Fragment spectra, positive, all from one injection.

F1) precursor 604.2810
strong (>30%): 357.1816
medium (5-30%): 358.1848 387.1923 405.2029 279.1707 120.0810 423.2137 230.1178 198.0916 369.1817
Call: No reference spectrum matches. Candidate ion formulas, none certain: C28H46NO11S+, score 0.17. Retention time: 3.0 min.

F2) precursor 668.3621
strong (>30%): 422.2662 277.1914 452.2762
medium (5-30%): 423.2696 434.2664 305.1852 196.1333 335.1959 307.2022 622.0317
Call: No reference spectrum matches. Candidate ion formulas, none certain: C34H55NO10P+, score 0.51; C41H50NO7+, score 0.30. If right, neutral C34H54NO10P, [M+H]+. Under C34H55NO10P+: main product ions: 434.2664 C21H41NO6P+, 307.2022 C15H32O4P+, 277.1914 C14H30O3P+, 196.1333 C11H18NO2+. Retention time: 3.0 min.

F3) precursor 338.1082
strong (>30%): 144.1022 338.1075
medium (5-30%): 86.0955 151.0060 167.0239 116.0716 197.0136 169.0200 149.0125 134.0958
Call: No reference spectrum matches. Candidate ion formulas, none certain: C16H20NO5S+, score 0.31. Small ions: 116.0716 C5H10NO2+, 86.0955 C5H12N+. Commonly read as 86.0955 (leucine or isoleucine immonium), though other structures fit. Retention time: 3.1 min.

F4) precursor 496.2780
strong (>30%): 194.1175 [C11H16NO2+] 239.1394 [C12H19N2O3+] 496.2780 [precursor]
medium (5-30%): 195.1171 [C15H15+] 479.2502 [C23H35N4O7+ (NH3 lost)] 461.2386 [C23H33N4O6+ (H2O + NH3 lost)] 140.0535 213.1220 295.1663 [C15H23N2O4+] 323.1614
Call: Ion formula probably C23H38N5O7+. This ion alone may not settle the call. Confidence 0.52. Retention time: 3.2 min.

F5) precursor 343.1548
strong (>30%): 163.0758 [C10H11O2+] 105.0340 [C7H5O+]
medium (5-30%): 85.0289 [C4H5O2+] 164.0809 95.0851 [C7H11+] 249.1127 [C14H17O4+ (C6H6O lost)] 147.0804 [C10H11O+] 119.0860 [C9H11+] 239.1299 [C13H19O4+] 137.0951 [C9H13O+]
Call: Tentatively Di(propylene glycol) dibenzoate, CC(COCC(C)OC(=O)c1ccccc1)OC(=O)c1ccccc1 (C20H22O5, [M+H]+). Confidence 0.59. Retention time: 3.3 min.
Candidates for C20H22O5 [M+H]+, with the chance of each: Di(propylene glycol) dibenzoate, CC(COCC(C)OC(=O)c1ccccc1)OC(=O)c1ccccc1, p=59%; 2-(2-benzoyloxypropoxy)propyl benzoate, CC(COC(=O)c1ccccc1)OCC(C)OC(=O)c1ccccc1, p=11%; 3-(3-benzoyloxypropoxy)propyl benzoate, O=C(OCCCOCCCOC(=O)c1ccccc1)c1ccccc1, p=10%; 2-(1-benzoyloxypropan-2-yloxy)propyl benzoate, CC(COC(=O)c1ccccc1)OC(C)COC(=O)c1ccccc1, p=9%; other, p=11%

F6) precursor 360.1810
strong (>30%): 163.0746 [C10H11O2+] 105.0336 [C7H5O+]
medium (5-30%): 164.0802 128.1074 106.0386
weak (<5%): 180.1023 [C10H14NO2+] 163.0442 242.0919
Call: Tentatively Di(propylene glycol) dibenzoate, CC(COCC(C)OC(=O)c1ccccc1)OC(=O)c1ccccc1 (C20H22O5, [M+NH4]+). Confidence 0.63. Retention time: 3.4 min.
Candidates for C20H22O5 [M+NH4]+, with the chance of each: Di(propylene glycol) dibenzoate, CC(COCC(C)OC(=O)c1ccccc1)OC(=O)c1ccccc1, p=63%; 2-(2-benzoyloxypropoxy)propyl benzoate, CC(COC(=O)c1ccccc1)OCC(C)OC(=O)c1ccccc1, p=14%; 2-(1-benzoyloxypropan-2-yloxy)propyl benzoate, CC(COC(=O)c1ccccc1)OC(C)COC(=O)c1ccccc1, p=6%; 3-(3-benzoyloxypropoxy)propyl benzoate, O=C(OCCCOCCCOC(=O)c1ccccc1)c1ccccc1, p=4%; other, p=13%

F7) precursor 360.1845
strong (>30%): 163.0753 [C10H11O2+] 105.0349 [C7H5O+] 156.0808 [C11H10N+]
medium (5-30%): 216.1240 [C10H18NO4+] 106.0370 86.0978 [C5H12N+] 174.0903 [C11H12NO+] 183.0926 202.1078 [C9H16NO4+] 141.1019
Call: Ion formula C20H26NO5+; adduct and structure open. A better scan would help confirm this. Confidence 0.91. Retention time: 3.5 min.

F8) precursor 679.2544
strong (>30%): 365.1367 337.1047
medium (5-30%): 366.1396 338.1075
weak (<5%): 367.1432 365.0760 [C22H14NaO4+]
Call: Ion formula probably C38H40NaO10+. This ion alone may not settle the call. Confidence 0.88. Retention time: 3.5 min.

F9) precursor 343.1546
strong (>30%): 163.0754 [C10H11O2+] 105.0336 [C7H5O+]
medium (5-30%): 184.1347 229.1551 106.0374 164.0796 86.0968
weak (<5%): 110.0746 70.0658 95.0500
Call: Tentatively Di(propylene glycol) dibenzoate, CC(COCC(C)OC(=O)c1ccccc1)OC(=O)c1ccccc1 (C20H22O5, [M+H]+). Class: Benzene and substituted derivatives. Confidence 0.59. Retention time: 3.6 min.
Candidates for C20H22O5 [M+H]+, with the chance of each: Di(propylene glycol) dibenzoate, CC(COCC(C)OC(=O)c1ccccc1)OC(=O)c1ccccc1, p=59%; 2-(2-benzoyloxypropoxy)propyl benzoate, CC(COC(=O)c1ccccc1)OCC(C)OC(=O)c1ccccc1, p=11%; 3-(3-benzoyloxypropoxy)propyl benzoate, O=C(OCCCOCCCOC(=O)c1ccccc1)c1ccccc1, p=10%; 2-(1-benzoyloxypropan-2-yloxy)propyl benzoate, CC(COC(=O)c1ccccc1)OC(C)COC(=O)c1ccccc1, p=9%; other, p=11%

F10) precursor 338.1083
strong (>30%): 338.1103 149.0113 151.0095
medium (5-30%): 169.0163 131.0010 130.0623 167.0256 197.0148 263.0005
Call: Ion formula probably C18H18NaO5+. What was isolated is the M+1 isotope of that ion. Retention time: 3.7 min.

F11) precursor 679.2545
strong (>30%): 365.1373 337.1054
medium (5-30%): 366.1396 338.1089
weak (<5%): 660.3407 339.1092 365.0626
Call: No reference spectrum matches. Candidate ion formulas, none certain: C40H39O10+, score 0.19. Retention time: 3.8 min.

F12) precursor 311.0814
strong (>30%): 156.0769 [C6H10N3O2+] 156.0119 [C6H6NO2S+] 108.0446 [C6H6NO+]
medium (5-30%): 311.0818 [precursor] 92.0502 [C6H6N+] 245.1034 [C12H13N4O2+ (H2O2S lost)] 149.0597 [C9H9O2+] 218.0231 [C6H8N3O4S+ (C6H7N lost)] 154.0611 [C6H8N3O2+] 155.0689
Call: [M+H]+ of C12H14N4O4S, probably Sulfadimethoxine, COc1cc(NS(=O)(=O)c2ccc(N)cc2)nc(OC)n1. Confidence 0.79. Retention time: 3.8 min.
Candidates for C12H14N4O4S [M+H]+, with the chance of each: Sulfadimethoxine, COc1cc(NS(=O)(=O)c2ccc(N)cc2)nc(OC)n1, p=79%; sulphamoprine, COc1cc(OC)nc(NS(=O)(=O)c2ccc(N)cc2)n1, p=9%; Sulfadoxine, COc1ncnc(NS(=O)(=O)c2ccc(N)cc2)c1OC, p=5%; other, p=7%

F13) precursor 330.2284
strong (>30%): 149.0600 [C9H9O2+] 109.1017 [C8H13+]
medium (5-30%): 105.0340 [C7H5O+] 330.2279 [precursor] 127.1113 [C8H15O+] 150.0652
weak (<5%): 144.1020 [C7H14NO2+] 255.1148 67.0551 110.1057
Call: Ion formula probably C17H32NO5+. A better scan would help confirm this. Confidence 0.90. Retention time: 3.9 min.

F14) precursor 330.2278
strong (>30%): 149.0600 [C9H9O2+]
medium (5-30%): 105.0340 [C7H5O+] 109.1016 [C8H13+] 150.0633
weak (<5%): 255.1126 241.0967 127.1118 330.2273 [precursor] 283.1060 144.1020
Call: Ion formula probably C17H32NO5+. A better scan would help confirm this. Confidence 0.85. Retention time: 3.9 min.

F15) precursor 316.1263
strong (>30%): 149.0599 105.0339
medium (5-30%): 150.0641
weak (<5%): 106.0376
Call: [M+H]+ of C18H18O5, probably Diethylene glycol dibenzoate, O=C(OCCOCCOC(=O)c1ccccc1)c1ccccc1. What was isolated is the M+1 isotope of that ion. Confidence 0.78. Retention time: 3.9 min.

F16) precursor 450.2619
strong (>30%): 178.0861 [C10H12NO2+] 136.0755 [C8H10NO+]
medium (5-30%): 291.1702 [C16H23N2O3+] 128.1074 [C7H14NO+] 179.0897 160.0766 [C10H10NO+] 121.0655 [C8H9O+] 245.1658 [C15H21N2O+] 86.0956 [C5H12N+] 149.0613 [C9H9O2+]
Call: Ion C23H36N3O6+, likely [M+H]+ of C23H35N3O6; structure open. Confidence 0.86. Retention time: 4.1 min.

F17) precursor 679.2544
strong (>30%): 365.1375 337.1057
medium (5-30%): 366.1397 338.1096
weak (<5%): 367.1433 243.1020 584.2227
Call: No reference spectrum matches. Candidate ion formulas, none certain: C40H39O10+, score 0.17. Retention time: 4.1 min.

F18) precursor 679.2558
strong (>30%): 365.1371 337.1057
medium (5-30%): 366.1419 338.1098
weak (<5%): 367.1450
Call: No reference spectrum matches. Candidate ion formulas, none certain: C40H39O10+, score 0.19. Retention time: 4.1 min.

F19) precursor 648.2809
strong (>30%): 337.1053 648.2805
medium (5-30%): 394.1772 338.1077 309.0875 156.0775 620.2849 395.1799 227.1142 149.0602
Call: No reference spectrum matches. Candidate ion formulas, none certain: C36H42NO10+, score 0.51; C31H42N3O12+, score 0.12. If right, neutral C36H41NO10, [M+H]+. Under C36H42NO10+: fragments: 620.2849 C35H42NO9+, 227.1142 C8H19O7+, 149.0602 C9H9O2+. Retention time: 4.2 min.

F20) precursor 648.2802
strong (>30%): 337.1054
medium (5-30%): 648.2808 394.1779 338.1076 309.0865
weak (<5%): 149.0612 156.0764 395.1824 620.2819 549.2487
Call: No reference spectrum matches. Candidate ion formulas, none certain: C36H42NO10+, score 0.20. Retention time: 4.4 min.

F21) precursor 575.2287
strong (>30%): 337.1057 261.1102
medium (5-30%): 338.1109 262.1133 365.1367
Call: Ion formula probably C31H36NaO9+. Confidence 0.60. Retention time: 4.5 min.

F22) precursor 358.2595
strong (>30%): 358.2601 [precursor] 137.1328 [C10H17+] 95.0864 [C7H11+] 163.0763 [C10H11O2+] 155.1441 [C10H19O+] 105.0349 [C7H5O+]
medium (5-30%): 81.0712 [C6H9+] 85.0296 [C4H5O2+] 144.1010 [C7H14NO2+] 299.1848 [C16H27O5+ (C3H9N lost)]
Call: Ion C19H36NO5+, likely [M+H]+ of C19H35NO5; structure open. Confidence 0.78. Retention time: 4.6 min.

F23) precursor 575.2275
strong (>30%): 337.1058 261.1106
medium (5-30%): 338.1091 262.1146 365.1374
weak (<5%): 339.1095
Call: Ion formula probably C31H36NaO9+. Confidence 0.60. Retention time: 4.6 min.

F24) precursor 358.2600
strong (>30%): 137.1326 [C10H17+] 95.0866 [C7H11+] 358.2604 [precursor] 163.0753 [C10H11O2+] 155.1438 [C10H19O+] 105.0340 [C7H5O+] 81.0709 [C6H9+]
medium (5-30%): 85.0292 [C4H5O2+] 144.1029 [C7H14NO2+] 138.1353
Call: Ion C19H36NO5+, likely [M+H]+ of C19H35NO5; structure open. Confidence 0.78. Retention time: 4.7 min.

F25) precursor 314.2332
strong (>30%): 149.0601 [C9H9O2+] 105.0341 [C7H5O+]
medium (5-30%): 85.0297 [C4H5O2+] 150.0638
weak (<5%): 314.2331 [precursor] 144.1021 106.0357 135.1171
Call: Ion formula C17H32NO4+; adduct and structure open. A better scan would help confirm this. Confidence 0.90. Retention time: 4.7 min.

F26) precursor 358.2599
strong (>30%): 358.2592 [precursor] 95.0866 [C7H11+] 163.0751 [C10H11O2+] 105.0334 [C7H5O+] 137.1325 [C10H17+] 155.1435 [C10H19O+] 81.0708 [C6H9+]
medium (5-30%): 144.1026 [C7H14NO2+] 85.0307 138.1380
Call: Ion C19H36NO5+, likely [M+H]+ of C19H35NO5; structure open. Confidence 0.77. Retention time: 4.7 min.

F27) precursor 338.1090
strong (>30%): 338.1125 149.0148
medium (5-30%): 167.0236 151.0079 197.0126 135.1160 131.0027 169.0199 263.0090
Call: Ion formula probably C18H18NaO5+. What was isolated is the M+1 isotope of that ion. Retention time: 4.7 min.

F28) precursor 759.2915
strong (>30%): 583.2580 [C33H35N4O6+] 584.2606 759.2898 [precursor]
medium (5-30%): 297.1241 [C17H17N2O3+] 585.2634 741.2801 [C39H41N4O11+ (H2O lost)] 298.1272
weak (<5%): 742.2760 473.1599 523.2329
Call: Ion C39H43N4O12+, likely [M+H]+ of C39H42N4O12; structure open. A better scan would help confirm this. Confidence 0.71. Retention time: 4.8 min.

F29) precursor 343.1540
strong (>30%): 163.0753 [C10H11O2+] 105.0345 [C7H5O+]
medium (5-30%): 164.0806
weak (<5%): 106.0359 85.0295 215.0201 149.0626 240.1978 165.0857
Call: Tentatively Di(propylene glycol) dibenzoate, CC(COCC(C)OC(=O)c1ccccc1)OC(=O)c1ccccc1 (C20H22O5, [M+H]+). Confidence 0.61. Retention time: 5.0 min.
Candidates for C20H22O5 [M+H]+, with the chance of each: Di(propylene glycol) dibenzoate, CC(COCC(C)OC(=O)c1ccccc1)OC(=O)c1ccccc1, p=61%; 2-(2-benzoyloxypropoxy)propyl benzoate, CC(COC(=O)c1ccccc1)OCC(C)OC(=O)c1ccccc1, p=11%; 3-(3-benzoyloxypropoxy)propyl benzoate, O=C(OCCCOCCCOC(=O)c1ccccc1)c1ccccc1, p=10%; 2-(1-benzoyloxypropan-2-yloxy)propyl benzoate, CC(COC(=O)c1ccccc1)OC(C)COC(=O)c1ccccc1, p=9%; other, p=9%

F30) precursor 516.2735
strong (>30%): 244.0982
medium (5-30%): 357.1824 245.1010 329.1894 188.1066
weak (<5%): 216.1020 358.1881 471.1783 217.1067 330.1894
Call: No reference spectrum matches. Candidate ion formulas, none certain: C25H43NO8P+, score 0.12. Retention time: 5.1 min.

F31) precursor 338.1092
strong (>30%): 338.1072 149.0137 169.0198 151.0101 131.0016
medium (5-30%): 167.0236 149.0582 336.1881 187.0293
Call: Ion formula probably C18H18NaO5+. What was isolated is the M+1 isotope of that ion. Retention time: 5.2 min.

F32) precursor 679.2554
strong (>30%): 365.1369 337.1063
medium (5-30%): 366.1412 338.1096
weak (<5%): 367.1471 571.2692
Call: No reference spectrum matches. Candidate ion formulas, none certain: C40H39O10+, score 0.15. Retention time: 5.3 min.

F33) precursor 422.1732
strong (>30%): 263.0824 [C16H11N2O2+] 281.0938 309.0879 [C17H13N2O4+]
medium (5-30%): 131.0018 149.0131 264.0839 180.9892 422.1743 [precursor] 167.0244 310.0955
Call: Ion C23H24N3O5+, likely [M+H]+ of C23H23N3O5; structure open. Confidence 0.87. Retention time: 5.4 min.
Candidates for C23H23N3O5 [M+H]+, with the chance of each: CC(C)CC(NC(=O)c1cc2c([nH]c3ccccc32)c(-c2ccc(CO)o2)n1)C(=O)O (in silico), p=11%; CCC(C)C(NC(=O)c1cc2c([nH]c3ccccc32)c(-c2ccc(CO)o2)n1)C(=O)O (in silico), p=8%; other, p=81%

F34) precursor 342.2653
strong (>30%): 105.0335 [C7H5O+] 163.0762 [C10H11O2+]
medium (5-30%): 85.0300 [C4H5O2+] 106.0384 164.0784
weak (<5%): 144.1034 [C7H14NO2+] 149.0140 215.0255 197.0115
Call: A weak lead: CAR 12:1, C19H36NO4, [M]+. A better scan would help confirm this. Confidence 0.59. Retention time: 5.5 min.

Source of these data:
Species: Homo sapiens
Instrument: maXis
Preparation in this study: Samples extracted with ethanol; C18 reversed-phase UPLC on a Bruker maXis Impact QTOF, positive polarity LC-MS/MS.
Material: feces
Method: C18 RP-UPLC maXis Impact positive mode
Clinical group: healthy late preterm infant
Accession: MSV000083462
